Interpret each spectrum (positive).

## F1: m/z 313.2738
[313.2732, 100] precursor
[95.0855, 35] C7H11+
[277.2158, 29]
[85.1015, 23] C6H13+
[109.1012, 19] C8H13+
[81.0702, 19] C6H9+
[83.0857, 16] C6H11+
[248.9001, 13]
[257.2464, 12]
[165.1281, 7] C11H17O+ (C8H20O2 lost)
Interpretation: Probably MG 16:0, C19H38O4, as [M+H-H2O]+. RT = 5.1 min

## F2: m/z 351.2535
[259.2056, 100] C18H27O+ (C3H8O3 lost)
[147.1168, 57] C11H15+
[93.0700, 54] C7H9+
[133.1013, 47] C10H13+
[135.1169, 45] C10H15+
[161.1327, 43] C12H17+ (C9H18O4 lost)
[119.0856, 42] C9H11+
[121.1012, 41] C9H13+
[351.2532, 41] precursor
[107.0855, 37] C8H11+
Interpretation: Likely formula C21H34O4 ([M+H]+, ion C21H35O4+). RT = 4.8 min

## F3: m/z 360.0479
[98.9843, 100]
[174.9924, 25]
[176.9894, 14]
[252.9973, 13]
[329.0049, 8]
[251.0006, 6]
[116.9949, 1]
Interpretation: Best ion formula, uncertain: C10H24Cl3NO4P+. Class: Organic phosphoric acids and derivatives. What was isolated is the M+2 isotope of that ion. RT = 4.6 min

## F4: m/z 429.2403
[169.0262, 100] C4H10O5P+
[112.9999, 64] CH6O4P+
[261.2216, 18] C18H29O+ (C4H9O5P lost)
[133.1013, 9] C10H13+
[119.0857, 7] C9H11+
[81.0701, 7] C6H9+
[121.1014, 7] C9H13+
[95.0857, 7] C7H11+
[243.2104, 6] C18H27+ (C4H11O6P lost)
[135.1168, 6] C10H15+
Interpretation: Best ion formula, uncertain: C22H38O6P+. This ion alone may not settle the call. RT = 5.0 min

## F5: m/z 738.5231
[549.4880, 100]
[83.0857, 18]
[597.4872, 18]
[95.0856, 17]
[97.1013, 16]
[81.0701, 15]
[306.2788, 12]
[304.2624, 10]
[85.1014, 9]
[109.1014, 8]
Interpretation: Ranked ion formulas (unconfirmed): C45H73NO5P+ 0.09. Low-mass fragments fit 109.1014 C8H13+, 97.1013 C7H13+, 95.0856 C7H11+, 85.1014 C6H13+, 83.0857 C6H11+, 81.0701 C6H9+. RT = 5.3 min

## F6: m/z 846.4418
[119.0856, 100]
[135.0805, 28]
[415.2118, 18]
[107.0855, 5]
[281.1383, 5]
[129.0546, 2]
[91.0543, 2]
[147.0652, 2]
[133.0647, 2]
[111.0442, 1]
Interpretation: Low-mass fragments fit 135.0805 C9H11O+, 119.0856 C9H11+, 107.0855 C8H11+. RT = 4.8 min

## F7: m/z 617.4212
[525.3575, 100] C33H49O5+ (C7H8 lost)
[617.4207, 80] precursor
[221.1535, 63] C14H21O2+
[107.0856, 39] C8H11+
[83.0858, 38] C6H11+
[165.0913, 34] C10H13O2+
[145.1017, 28] C11H13+
[181.1219, 28] C11H17O2+
[119.0857, 25] C9H11+
[151.0755, 24] C9H11O2+
Interpretation: Likely formula C40H56O5 ([M+H]+, ion C40H57O5+). RT = 4.9 min

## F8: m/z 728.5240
[184.0735, 100] C5H15NO4P+
[599.5035, 70] C39H67O4+ (CH8NO4P lost)
[81.0701, 21] C6H9+
[95.0856, 19] C7H11+
[86.0966, 11] C5H12N+
[109.1012, 9] C8H13+
[93.0700, 7] C7H9+
[125.0000, 6] C2H6O4P+
[79.0544, 6] C6H7+
[123.1170, 5] C9H15+
Interpretation: Best ion formula, uncertain: C40H75NO8P+. RT = 5.4 min

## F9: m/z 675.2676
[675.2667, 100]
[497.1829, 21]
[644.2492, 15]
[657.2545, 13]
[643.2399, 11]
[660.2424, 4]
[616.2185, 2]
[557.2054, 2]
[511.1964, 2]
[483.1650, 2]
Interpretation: Ranked ion formulas (unconfirmed): C32H40FN4O11+ 0.85; C35H39N4O10+ 0.15. Top candidate: [M+H]+ of C32H39FN4O11. If C32H40FN4O11+: fragment formulas: 657.2545 C32H38FN4O10+, 643.2399 C31H36FN4O10+, 616.2185 C31H35FNO11+. Mass differences fit CH4O to 643.2399. RT = 4.7 min

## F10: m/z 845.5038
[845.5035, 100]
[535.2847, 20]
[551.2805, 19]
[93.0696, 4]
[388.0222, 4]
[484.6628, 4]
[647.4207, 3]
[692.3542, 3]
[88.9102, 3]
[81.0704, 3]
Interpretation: Best ion formula, uncertain: C45H74NaO13+. This scan alone may not settle the call. RT = 5.3 min

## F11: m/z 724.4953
[595.4724, 100]
[81.0700, 36] C6H9+
[93.0700, 33] C7H9+
[95.0857, 29] C7H11+
[552.5066, 26]
[79.0545, 23] C6H7+
[121.1011, 23] C9H13+
[107.0857, 19] C8H11+
[109.1012, 18] C8H13+
[135.1169, 14] C10H15+
Interpretation: Likely CCC=CCC=CCC=CCCCCCCCC(=O)OCC(COP(=O)(O)OC)OC(=O)CCCCCCCC=CCC=CCC=CCC or a close isomer (C40H67O8P, [M+NH4]+). RT = 5.4 min.
Ranked candidates for C40H67O8P [M+NH4]+: CCC=CCC=CCC=CCCCCCCCC(=O)OCC(COP(=O)(O)OC)OC(=O)CCCCCCCC=CCC=CCC=CCC, p=80%; other, p=20%

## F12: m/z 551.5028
[551.5031, 100] precursor
[95.0856, 62] C7H11+
[81.0701, 38] C6H9+
[83.0858, 35] C6H11+
[109.1013, 34] C8H13+
[85.1013, 33] C6H13+
[97.1013, 23] C7H13+
[239.2376, 19] C16H31O+
[123.1169, 16] C9H15+
[105.0699, 13] C8H9+
Interpretation: Best ion formula, uncertain: C35H67O4+. RT = 5.4 min

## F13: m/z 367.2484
[149.0962, 100] C10H13O+
[107.0856, 90] C8H11+
[275.2005, 83] C18H27O2+ (C3H8O3 lost)
[79.0544, 64] C6H7+
[349.2369, 62] C21H33O4+ (H2O lost)
[133.1012, 47] C10H13+
[93.0698, 47] C7H9+
[105.0700, 44] C8H9+
[125.0962, 36] C8H13O+
[109.1012, 34] C8H13+
Interpretation: A weak lead: MG 18:4;O, C21H34O5, [M+H]+. RT = 4.9 min

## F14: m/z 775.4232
[775.4247, 100] precursor
[465.2102, 23]
[551.2844, 16]
[333.2045, 6] C18H30NaO4+
[81.0700, 5] C6H9+
[93.0702, 2] C7H9+
[79.0545, 2] C6H7+
[119.0856, 2] C9H11+
[91.0544, 2] C7H7+
[105.0700, 2] C8H9+
Interpretation: Best ion formula, uncertain: C40H64NaO13+. RT = 5.0 min

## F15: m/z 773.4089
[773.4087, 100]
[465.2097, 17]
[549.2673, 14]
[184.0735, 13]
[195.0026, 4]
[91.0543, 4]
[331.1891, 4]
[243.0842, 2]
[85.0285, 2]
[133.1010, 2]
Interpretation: Low-mass fragments fit 133.1010 C10H13+, 91.0543 C7H7+, 85.0285 C4H5O2+. Commonly read as 91.0543 (benzyl or tropylium), though other structures fit. RT = 5.2 min

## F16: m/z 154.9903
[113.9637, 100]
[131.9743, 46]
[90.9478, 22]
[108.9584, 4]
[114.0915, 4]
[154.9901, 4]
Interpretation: Reads as inorganic or metal-containing ion. RT = 4.9 min

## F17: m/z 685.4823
[573.4890, 100] C37H65O4+ (CH5O4P lost)
[95.0856, 37] C7H11+
[81.0701, 35] C6H9+
[93.0701, 23] C7H9+
[109.1013, 21] C8H13+
[169.0262, 19] C4H10O5P+
[85.1014, 16] C6H13+
[313.2740, 15] C19H37O3+
[135.1167, 15] C10H15+
[121.1013, 14] C9H13+
Interpretation: [M+H]+ of C38H69O8P; a weak lead is CCC=CCC=CCC=CCCCCCCCC(=O)OC(COC(=O)CCCCCCCCCCCCCCC)COP(=O)(O)OC or something close to it. Class: Glycerophospholipids. RT = 5.4 min.
Ranked candidates for C38H69O8P [M+H]+: CCC=CCC=CCC=CCCCCCCCC(=O)OC(COC(=O)CCCCCCCCCCCCCCC)COP(=O)(O)OC, p=56%; CCC=CCC=CCC=CCCCCCCCC(=O)OCC(COP(=O)(O)OC)OC(=O)CCCCCCCCCCCCCCC (in silico), p=5%; other, p=39%

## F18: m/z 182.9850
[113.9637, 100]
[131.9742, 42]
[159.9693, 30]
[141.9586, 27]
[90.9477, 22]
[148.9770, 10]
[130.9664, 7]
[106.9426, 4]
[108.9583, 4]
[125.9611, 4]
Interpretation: Reads as inorganic or metal-containing ion. RT = 4.8 min

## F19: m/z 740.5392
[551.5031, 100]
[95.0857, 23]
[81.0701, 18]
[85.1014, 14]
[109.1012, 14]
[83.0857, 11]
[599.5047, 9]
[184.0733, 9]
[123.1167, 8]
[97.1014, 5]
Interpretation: Ranked ion formulas (unconfirmed): C45H75NO5P+ 0.09. Low-mass fragments fit 123.1167 C9H15+, 109.1012 C8H13+, 97.1014 C7H13+, 95.0857 C7H11+, 85.1014 C6H13+, 83.0857 C6H11+, 81.0701 C6H9+. RT = 5.2 min

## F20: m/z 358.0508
[98.9843, 100]
[174.9922, 35]
[251.0002, 20]
[327.0081, 7] C9H19Cl3O4P+ (CH5N lost)
[182.8988, 1]
[183.1266, 1]
Interpretation: Best ion formula, uncertain: C10H24Cl3NO4P+. Class: Organic phosphoric acids and derivatives. RT = 4.6 min.
Ranked candidates for C10H20Cl3O4P [M+NH4]+: CC(CCl)OP(=O)(OC(C)CCl)OC(C)CCCl (in silico), p=6%; O=P(OCCCCl)(OCCCCl)OCCCCCl (in silico), p=5%; CCC(Cl)COP(=O)(OCC(C)Cl)OCC(C)Cl (in silico), p=5%; other, p=84%

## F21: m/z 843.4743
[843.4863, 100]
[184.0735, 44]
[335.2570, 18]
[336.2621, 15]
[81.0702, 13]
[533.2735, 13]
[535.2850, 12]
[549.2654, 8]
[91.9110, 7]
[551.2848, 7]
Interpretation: Low-mass fragments fit 81.0702 C6H9+. RT = 5.4 min

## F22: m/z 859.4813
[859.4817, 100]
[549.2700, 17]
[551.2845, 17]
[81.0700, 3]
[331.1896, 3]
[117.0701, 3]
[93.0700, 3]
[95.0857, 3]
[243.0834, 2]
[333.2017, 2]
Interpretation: Low-mass fragments fit 117.0701 C9H9+, 95.0857 C7H11+, 93.0700 C7H9+, 81.0700 C6H9+. RT = 5.2 min

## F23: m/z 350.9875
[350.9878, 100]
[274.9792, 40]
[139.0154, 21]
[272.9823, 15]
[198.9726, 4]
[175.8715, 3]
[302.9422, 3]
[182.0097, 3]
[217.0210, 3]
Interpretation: Reads as inorganic or metal-containing ion. RT = 4.6 min

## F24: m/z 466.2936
[337.2737, 100] C21H37O3+ (CH8NO4P lost)
[169.0261, 53] C4H10O5P+
[112.9999, 27] CH6O4P+
[81.0701, 19] C6H9+
[95.0856, 16] C7H11+
[109.1013, 9] C8H13+
[263.2370, 8] C18H31O+
[83.0857, 6] C6H11+
[93.0700, 6] C7H9+
[133.1012, 5] C10H13+
Interpretation: [M+NH4]+ of C22H41O7P; a weak lead is CCCCCC=CCC=CCCCCCCCC(=O)OCC(O)COP(=O)(O)OC or something close to it. Class: Glycerophospholipids. RT = 5.2 min.
Ranked candidates for C22H41O7P [M+NH4]+: CCCCCC=CCC=CCCCCCCCC(=O)OCC(O)COP(=O)(O)OC, p=52%; CCCCCC=CCC=CCCCCCCCC(=O)OC(CO)COP(=O)(O)OC (in silico), p=4%; other, p=44%

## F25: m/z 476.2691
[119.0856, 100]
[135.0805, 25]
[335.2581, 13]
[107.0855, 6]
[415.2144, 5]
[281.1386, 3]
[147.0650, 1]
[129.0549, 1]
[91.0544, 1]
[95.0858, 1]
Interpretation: Ranked ion formulas (unconfirmed): C23H42NO7S+ 0.41. Low-mass fragments fit 135.0805 C9H11O+, 119.0856 C9H11+, 107.0855 C8H11+. RT = 4.8 min

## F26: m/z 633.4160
[339.1906, 100]
[163.1120, 32] C11H15O+
[157.1017, 27] C12H13+
[221.1545, 25] C14H21O2+
[121.1009, 24] C9H13+
[145.1019, 22] C11H13+
[167.1066, 13] C10H15O2+
[105.0701, 13] C8H9+
[93.0700, 13] C7H9+
[107.0854, 12] C8H11+
Interpretation: Best ion formula, uncertain: C40H57O6+. RT = 5.0 min

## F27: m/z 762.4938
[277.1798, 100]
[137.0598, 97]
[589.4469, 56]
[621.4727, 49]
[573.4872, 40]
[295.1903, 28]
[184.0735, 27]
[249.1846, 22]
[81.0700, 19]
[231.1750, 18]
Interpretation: Mass differences fit C2H8NO4P to 621.4727. Low-mass fragments fit 81.0700 C6H9+. RT = 5.1 min

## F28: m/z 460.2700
[119.0856, 100] C9H11+
[135.0804, 24] C9H11O+
[133.0649, 21] C9H9O+
[133.1013, 11] C10H13+
[107.0857, 8] C8H11+
[281.1392, 7] C15H21O5+ (C11H17NO lost)
[129.0545, 2]
[91.0543, 2]
[415.2100, 2]
[113.0597, 2]
Interpretation: Likely formula C26H34O6 ([M+NH4]+, ion C26H38NO6+). This scan alone may not settle the call. RT = 5.0 min

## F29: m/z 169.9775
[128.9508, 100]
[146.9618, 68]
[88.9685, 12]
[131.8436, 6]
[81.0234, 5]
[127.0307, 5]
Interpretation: Reads as inorganic or metal-containing ion. RT = 4.9 min

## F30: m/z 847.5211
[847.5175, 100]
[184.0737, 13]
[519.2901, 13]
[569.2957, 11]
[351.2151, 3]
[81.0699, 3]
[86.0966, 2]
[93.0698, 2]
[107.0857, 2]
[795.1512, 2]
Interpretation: Low-mass fragments fit 107.0857 C8H11+, 93.0698 C7H9+, 86.0966 C5H12N+, 81.0699 C6H9+. RT = 5.3 min

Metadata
Sample origin: Cucumis melo
MS platform: Q Exactive
This injection: treatment: Bacillus FZB42; material: leaf 6
Project: bacterized plants
